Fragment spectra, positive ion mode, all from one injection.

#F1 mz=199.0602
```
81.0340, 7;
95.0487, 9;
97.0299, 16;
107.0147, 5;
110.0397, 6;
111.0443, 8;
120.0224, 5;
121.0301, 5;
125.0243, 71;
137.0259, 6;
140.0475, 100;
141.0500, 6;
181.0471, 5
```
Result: [M+H]+ of C9H10O5; best candidate, uncertain: Syringic acid, COc1cc(C(=O)O)cc(OC)c1O. The call may need more than this one scan. (p = 0.51). Elutes at 66 s.
Ranked candidates for C9H10O5 [M+H]+: Syringic acid, COc1cc(C(=O)O)cc(OC)c1O, p=0.51; none of these, p=0.49
Peaks: 81.0340 C5H5O+; 95.0487 C6H7O+; 111.0443 C6H7O2+ loss of C3H4O3; 125.0243 C6H5O3+ loss of C3H6O2; 140.0475 C7H8O3+•

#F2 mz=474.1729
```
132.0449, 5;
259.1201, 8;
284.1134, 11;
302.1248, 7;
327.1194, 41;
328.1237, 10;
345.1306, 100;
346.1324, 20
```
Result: Likely Folinic acid, Nc1nc(=O)c2c([nH]1)NCC(CNc1ccc(C(=O)NC(CCC(=O)O)C(=O)O)cc1)N2C=O (C20H23N7O7, [M+H]+). Likely class: Carboxylic acids and derivatives. (p = 0.75). Elutes at 67 s.
Ranked candidates for C20H23N7O7 [M+H]+: Folinic acid, Nc1nc(=O)c2c([nH]1)NCC(CNc1ccc(C(=O)NC(CCC(=O)O)C(=O)O)cc1)N2C=O, p=0.75; CN1C(=O)c2nc(N)nc(=O)n2CC1CNc1ccc(C(=O)NC(CCC(=O)O)C(=O)O)cc1, p=0.05; 10-Formyltetrahydrofolate, Nc1nc2c(c(=O)[nH]1)NC(CN(C=O)c1ccc(C(=O)NC(CCC(=O)O)C(=O)O)cc1)CN2, p=0.03; none of these, p=0.17
Peaks: 132.0449 C8H6NO+; 259.1201 C13H15N4O2+; 345.1306 C15H17N6O4+

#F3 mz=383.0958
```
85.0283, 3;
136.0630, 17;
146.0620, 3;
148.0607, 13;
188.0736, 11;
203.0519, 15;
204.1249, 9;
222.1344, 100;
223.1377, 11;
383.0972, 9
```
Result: Composition C15H20NaO10+; not identified further. Another ion of the same compound would help confirm this. Much of the strong signal is not assigned to this ion. Elutes at 66 s.

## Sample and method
Source given for the study: food metagenome
Acquired on: maXis
Preparation in this study: Ethanol extraction of food samples; C18 reversed-phase UHPLC, Bruker maXis Impact QTOF, positive-mode data-dependent LC-MS/MS.
Food description: pomegranite
Extract: ethanol
Method: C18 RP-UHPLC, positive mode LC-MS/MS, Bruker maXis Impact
Material: Pomegranate_raw
Study: GFOP - Food - Plate22 grain complex
Keywords: Global FoodOmics, GFOP, grain, complex, metabolome, microbiome
